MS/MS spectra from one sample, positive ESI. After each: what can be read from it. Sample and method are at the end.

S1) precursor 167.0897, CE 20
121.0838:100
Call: Composition C9H12NO2+; not identified further. The selected precursor is its M+1 isotope peak. Retention time: 321 s.

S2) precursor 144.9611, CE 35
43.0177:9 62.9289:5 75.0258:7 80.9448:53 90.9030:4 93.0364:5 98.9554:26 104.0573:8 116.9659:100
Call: Precursor loses CO to 116.9659, CH2O2 to 98.9554, CH2O2 + H2O to 80.9448. Retention time: 321 s.

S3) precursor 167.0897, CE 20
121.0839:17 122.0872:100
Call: Composition C9H12NO2+; not identified further. The selected precursor is its M+1 isotope peak. Retention time: 322 s.

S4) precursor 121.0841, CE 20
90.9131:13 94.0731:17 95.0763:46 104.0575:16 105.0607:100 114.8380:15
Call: Composition C8H10N+; not identified further. The selected precursor is its M+1 isotope peak. Retention time: 322 s.

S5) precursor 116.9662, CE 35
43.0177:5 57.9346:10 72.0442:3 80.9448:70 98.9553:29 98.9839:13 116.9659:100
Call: Reads as inorganic or metal-containing ion. (p = 0.80). Retention time: 322 s.

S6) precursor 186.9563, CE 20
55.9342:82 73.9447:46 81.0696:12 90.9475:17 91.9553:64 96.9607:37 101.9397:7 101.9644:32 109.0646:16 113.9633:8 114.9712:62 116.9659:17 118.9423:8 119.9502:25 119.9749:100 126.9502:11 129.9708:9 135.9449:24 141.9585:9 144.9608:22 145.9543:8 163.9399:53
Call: Reads as inorganic or metal-containing ion. (p = 0.80). Retention time: 322 s.

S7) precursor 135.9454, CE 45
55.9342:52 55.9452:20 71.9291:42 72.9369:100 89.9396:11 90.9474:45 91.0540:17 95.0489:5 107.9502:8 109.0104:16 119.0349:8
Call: Reads as inorganic or metal-containing ion. (p = 0.80). Retention time: 322 s.

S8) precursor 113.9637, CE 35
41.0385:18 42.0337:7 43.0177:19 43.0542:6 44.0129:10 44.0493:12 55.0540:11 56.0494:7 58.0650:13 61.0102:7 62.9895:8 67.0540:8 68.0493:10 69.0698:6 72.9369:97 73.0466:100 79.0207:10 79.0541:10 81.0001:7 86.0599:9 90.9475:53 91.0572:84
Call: No annotation. Retention time: 323 s.

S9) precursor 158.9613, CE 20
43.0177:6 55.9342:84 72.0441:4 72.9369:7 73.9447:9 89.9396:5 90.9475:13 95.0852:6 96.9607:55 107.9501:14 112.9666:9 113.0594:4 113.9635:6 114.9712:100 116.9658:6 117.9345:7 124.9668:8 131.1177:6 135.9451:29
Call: Reads as inorganic or metal-containing ion. (p = 0.80). Retention time: 323 s.

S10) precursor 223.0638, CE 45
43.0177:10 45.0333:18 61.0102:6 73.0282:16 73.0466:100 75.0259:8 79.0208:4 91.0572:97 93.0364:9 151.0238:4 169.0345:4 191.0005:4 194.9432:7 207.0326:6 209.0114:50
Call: Reads as metal adduct ion. (p = 0.91). Retention time: 323 s.

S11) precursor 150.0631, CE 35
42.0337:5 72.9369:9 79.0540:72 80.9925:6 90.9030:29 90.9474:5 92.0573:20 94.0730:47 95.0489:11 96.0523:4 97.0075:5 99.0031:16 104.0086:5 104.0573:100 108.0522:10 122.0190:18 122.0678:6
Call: Precursor loses C2H2O to 108.0522, CH2O2 to 104.0573. By mass alone: 42.0337 C2H4N+. Retention time: 323 s.

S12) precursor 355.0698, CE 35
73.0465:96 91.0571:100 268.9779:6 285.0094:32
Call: Reads as siloxane background ion. (p = 0.95). Retention time: 324 s.

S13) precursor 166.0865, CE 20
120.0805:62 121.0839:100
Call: Precursor loses CH2O2 to 120.0805. By mass alone: 120.0805 C8H10N+. Commonly read as 120.0805 (phenylalanine immonium), though other structures fit. Retention time: 324 s.

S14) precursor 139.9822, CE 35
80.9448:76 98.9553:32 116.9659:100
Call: Reads as inorganic or metal-containing ion. (p = 0.80). Retention time: 324 s.

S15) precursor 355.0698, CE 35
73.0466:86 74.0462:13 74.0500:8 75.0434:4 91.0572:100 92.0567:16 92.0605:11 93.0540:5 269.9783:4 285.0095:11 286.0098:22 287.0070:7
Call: Reads as siloxane background ion. A better scan would help confirm this. (p = 0.93). Retention time: 324 s.

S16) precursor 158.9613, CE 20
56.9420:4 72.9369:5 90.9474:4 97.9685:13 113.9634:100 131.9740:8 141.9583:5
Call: Reads as inorganic or metal-containing ion. (p = 0.80). Retention time: 324 s.

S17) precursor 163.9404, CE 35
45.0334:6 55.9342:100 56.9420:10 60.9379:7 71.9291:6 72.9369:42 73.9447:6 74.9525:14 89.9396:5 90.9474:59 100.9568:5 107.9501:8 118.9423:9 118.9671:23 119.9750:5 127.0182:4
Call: Reads as inorganic or metal-containing ion. (p = 0.80). Retention time: 325 s.

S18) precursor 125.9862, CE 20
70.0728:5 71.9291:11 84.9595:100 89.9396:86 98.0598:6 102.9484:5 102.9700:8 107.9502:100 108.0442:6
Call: Reads as inorganic or metal-containing ion. (p = 0.80). Retention time: 325 s.

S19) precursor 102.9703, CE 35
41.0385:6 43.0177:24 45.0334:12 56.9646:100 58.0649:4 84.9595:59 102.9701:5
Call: Precursor loses H2O to 84.9595, CH2O2 to 56.9646. Retention time: 325 s.

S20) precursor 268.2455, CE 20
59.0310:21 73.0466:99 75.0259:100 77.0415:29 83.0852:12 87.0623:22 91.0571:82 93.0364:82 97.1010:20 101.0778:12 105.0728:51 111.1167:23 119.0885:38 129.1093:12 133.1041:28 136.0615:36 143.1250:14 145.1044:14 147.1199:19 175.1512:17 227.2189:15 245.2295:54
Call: Unknown. Retention time: 326 s.

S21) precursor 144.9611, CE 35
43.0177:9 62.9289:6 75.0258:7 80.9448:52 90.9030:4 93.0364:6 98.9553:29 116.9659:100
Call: Precursor loses CO to 116.9659, CH2O2 to 98.9553, CH2O2 + H2O to 80.9448. Retention time: 326 s.

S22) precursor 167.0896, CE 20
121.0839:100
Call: Composition C9H12NO2+; not identified further. The selected precursor is its M+1 isotope peak. Retention time: 327 s.

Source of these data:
Source: Homo sapiens
Mass spectrometer: Thermo Orbitrap Fusion Lumos Tribrid
This injection: health: leukemia, short-term responder to CD19 CAR T therapy; method: reversed-phase positive mode; material: CAR-T cells; treatment: untreated control; outcome: Short term responders
Project: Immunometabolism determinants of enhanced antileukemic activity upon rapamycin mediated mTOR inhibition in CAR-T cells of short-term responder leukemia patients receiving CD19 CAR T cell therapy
